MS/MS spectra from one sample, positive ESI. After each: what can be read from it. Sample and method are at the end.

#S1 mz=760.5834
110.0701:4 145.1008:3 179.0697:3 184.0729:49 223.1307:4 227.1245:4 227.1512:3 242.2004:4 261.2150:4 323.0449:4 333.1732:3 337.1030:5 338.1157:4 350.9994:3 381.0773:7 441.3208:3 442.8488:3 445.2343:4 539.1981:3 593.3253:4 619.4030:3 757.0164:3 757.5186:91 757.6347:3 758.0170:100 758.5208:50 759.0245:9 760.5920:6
Ion formula probably C42H83NO8P+. Some main peaks are unassigned, so the spectrum may be mixed. Observed at 9.5 min.

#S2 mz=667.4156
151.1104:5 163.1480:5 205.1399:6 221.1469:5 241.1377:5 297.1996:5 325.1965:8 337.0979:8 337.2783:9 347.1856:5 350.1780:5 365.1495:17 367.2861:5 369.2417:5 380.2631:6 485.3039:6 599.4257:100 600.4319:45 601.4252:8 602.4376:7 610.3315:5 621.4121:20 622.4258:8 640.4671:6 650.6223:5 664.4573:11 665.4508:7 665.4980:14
Precursor loses CH2O2 to 621.4121. Ion formula probably C38H60NaO8+. A better scan would help confirm this. Observed at 9.8 min.

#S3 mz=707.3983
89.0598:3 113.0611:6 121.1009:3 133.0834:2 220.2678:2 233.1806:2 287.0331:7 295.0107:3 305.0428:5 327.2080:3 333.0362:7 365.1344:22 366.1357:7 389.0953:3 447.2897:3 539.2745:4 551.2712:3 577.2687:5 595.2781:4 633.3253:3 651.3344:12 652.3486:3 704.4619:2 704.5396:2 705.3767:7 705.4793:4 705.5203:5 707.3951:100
Precursor loses C4H8 to 651.3344. Fragments with one fitting formula: 121.1009 C9H13+, 89.0598 C4H9O2+. Observed at 9.6 min.

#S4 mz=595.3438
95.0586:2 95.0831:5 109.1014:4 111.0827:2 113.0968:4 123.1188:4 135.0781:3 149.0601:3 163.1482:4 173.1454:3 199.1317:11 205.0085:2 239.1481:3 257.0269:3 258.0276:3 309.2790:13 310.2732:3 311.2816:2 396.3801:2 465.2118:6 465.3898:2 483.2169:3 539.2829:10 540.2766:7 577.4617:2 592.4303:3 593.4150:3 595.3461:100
Precursor loses C4H8 to 539.2829. Fragments with one fitting formula: 163.1482 C12H19+, 109.1014 C8H13+. Formula candidates: C30H52NaO10+ (62% of fragment height). Observed at 9.3 min.

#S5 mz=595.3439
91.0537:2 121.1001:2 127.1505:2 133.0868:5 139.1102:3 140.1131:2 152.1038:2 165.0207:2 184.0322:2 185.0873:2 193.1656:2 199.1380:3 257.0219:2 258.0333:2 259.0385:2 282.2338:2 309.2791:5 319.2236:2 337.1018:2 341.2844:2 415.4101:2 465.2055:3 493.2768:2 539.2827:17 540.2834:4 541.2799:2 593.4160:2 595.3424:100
Precursor loses C4H8 to 539.2827. Fragments with one fitting formula: 121.1001 C9H13+, 91.0537 C7H7+. Observed at 9.3 min.

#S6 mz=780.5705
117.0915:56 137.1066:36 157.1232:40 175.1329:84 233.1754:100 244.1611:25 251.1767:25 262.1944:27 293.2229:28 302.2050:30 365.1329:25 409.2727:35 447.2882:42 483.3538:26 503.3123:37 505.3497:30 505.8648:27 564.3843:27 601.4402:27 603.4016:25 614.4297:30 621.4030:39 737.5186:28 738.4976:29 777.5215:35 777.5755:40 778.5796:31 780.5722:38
Fragments with one fitting formula: 137.1066 C8H13N2+, 117.0915 C6H13O2+. Observed at 9.9 min.

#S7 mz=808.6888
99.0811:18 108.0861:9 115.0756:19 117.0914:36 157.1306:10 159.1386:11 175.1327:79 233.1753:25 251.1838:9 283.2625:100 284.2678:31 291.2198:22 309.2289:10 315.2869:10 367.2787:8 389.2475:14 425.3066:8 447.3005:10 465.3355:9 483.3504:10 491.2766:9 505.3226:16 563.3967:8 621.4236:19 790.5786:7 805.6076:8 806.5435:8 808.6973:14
Ion formula probably C45H94NO10+. A better scan would help confirm this. Observed at 9.9 min.

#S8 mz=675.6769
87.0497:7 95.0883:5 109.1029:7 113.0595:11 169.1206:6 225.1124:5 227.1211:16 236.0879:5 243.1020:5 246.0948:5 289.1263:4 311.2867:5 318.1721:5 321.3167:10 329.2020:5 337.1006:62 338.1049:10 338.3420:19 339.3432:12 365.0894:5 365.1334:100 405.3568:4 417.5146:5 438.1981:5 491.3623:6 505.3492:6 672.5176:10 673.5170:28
Ion formula probably C44H87N2O2+. A better scan would help confirm this. Observed at 9.9 min.

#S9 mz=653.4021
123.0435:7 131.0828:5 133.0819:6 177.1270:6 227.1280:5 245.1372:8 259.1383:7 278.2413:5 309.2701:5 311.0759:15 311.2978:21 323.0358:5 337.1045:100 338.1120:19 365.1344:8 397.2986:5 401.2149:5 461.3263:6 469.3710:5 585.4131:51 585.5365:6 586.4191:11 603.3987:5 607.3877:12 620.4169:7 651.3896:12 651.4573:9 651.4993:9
Ion formula probably C39H57O8+. Observed at 9.4 min.

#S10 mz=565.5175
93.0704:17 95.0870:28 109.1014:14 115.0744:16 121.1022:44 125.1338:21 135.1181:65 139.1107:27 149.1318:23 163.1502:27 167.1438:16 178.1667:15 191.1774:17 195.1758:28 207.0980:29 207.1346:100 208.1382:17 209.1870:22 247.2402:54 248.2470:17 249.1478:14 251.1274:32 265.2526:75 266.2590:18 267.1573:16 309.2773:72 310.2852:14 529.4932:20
The ion is C36H69O4+. Observed at 9.0 min.

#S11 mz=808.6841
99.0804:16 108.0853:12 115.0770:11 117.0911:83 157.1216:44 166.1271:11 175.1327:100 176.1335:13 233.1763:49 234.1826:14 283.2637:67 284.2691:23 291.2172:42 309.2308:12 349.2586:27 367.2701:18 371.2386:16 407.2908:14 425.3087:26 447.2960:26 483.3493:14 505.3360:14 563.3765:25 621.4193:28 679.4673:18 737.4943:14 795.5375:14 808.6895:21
Ion formula probably C45H94NO10+. A better scan would help confirm this. Observed at 9.9 min.

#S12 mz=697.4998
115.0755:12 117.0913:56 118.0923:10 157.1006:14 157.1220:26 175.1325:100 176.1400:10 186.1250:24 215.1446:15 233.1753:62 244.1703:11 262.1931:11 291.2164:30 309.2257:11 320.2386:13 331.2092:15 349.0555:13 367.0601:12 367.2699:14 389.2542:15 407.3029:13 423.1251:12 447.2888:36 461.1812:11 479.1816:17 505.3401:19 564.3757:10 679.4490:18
Fragments with one fitting formula: 157.1220 C9H17O2+, 157.1006 C12H13+, 117.0913 C6H13O2+, 115.0755 C6H11O2+. Observed at 9.0 min.

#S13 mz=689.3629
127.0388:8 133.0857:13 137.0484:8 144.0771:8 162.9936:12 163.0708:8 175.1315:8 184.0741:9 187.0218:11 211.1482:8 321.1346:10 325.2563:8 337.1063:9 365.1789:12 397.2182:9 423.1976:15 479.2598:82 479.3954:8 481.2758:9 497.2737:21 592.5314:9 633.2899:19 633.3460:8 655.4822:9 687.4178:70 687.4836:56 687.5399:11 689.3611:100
Fragments with one fitting formula: 133.0857 C6H13O3+, 127.0388 C6H7O3+. Often a marker: 133.0857 (polyethylene glycol unit); isomers are possible. Observed at 9.3 min.

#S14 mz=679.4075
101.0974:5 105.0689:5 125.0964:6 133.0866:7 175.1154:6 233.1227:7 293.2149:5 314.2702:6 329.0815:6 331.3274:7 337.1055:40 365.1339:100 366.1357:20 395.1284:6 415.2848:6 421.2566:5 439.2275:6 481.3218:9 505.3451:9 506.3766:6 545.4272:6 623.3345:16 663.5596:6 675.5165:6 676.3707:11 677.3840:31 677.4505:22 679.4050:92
Fragments with one fitting formula: 125.0964 C8H13O+, 105.0689 C8H9+. Observed at 9.4 min.

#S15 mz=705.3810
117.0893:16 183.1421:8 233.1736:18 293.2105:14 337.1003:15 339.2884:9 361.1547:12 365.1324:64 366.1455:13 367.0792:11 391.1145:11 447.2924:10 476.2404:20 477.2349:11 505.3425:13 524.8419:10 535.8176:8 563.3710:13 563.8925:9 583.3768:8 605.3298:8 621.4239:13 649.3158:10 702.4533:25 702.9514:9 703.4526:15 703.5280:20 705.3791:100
Ion formula probably C36H58NaO12+. A better scan would help confirm this. Observed at 9.5 min.

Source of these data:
Source: Homo sapiens
Mass spectrometer: maXis
Study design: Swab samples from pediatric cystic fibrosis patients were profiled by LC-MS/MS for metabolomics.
Clinical group: pediatric cystic fibrosis
Method: maXis LC-MS/MS
Data set: Pediatric CF samples
